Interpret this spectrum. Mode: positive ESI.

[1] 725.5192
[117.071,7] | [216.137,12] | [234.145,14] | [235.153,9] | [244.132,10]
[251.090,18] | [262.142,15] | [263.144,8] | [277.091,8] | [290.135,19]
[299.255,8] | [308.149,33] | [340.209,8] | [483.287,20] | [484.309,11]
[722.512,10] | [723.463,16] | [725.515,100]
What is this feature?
Low-mass fragments fit 117.071 C9H9+. tR 570 s.

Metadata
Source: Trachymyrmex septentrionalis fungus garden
Acquired on: maXis
Material: fungus garden
Method: C18 UHPLC, maXis Q-TOF ESI
Extract: DCM:MeOH 2:1
Project: 20180213 NSF FGA metadata MassIVE
Repository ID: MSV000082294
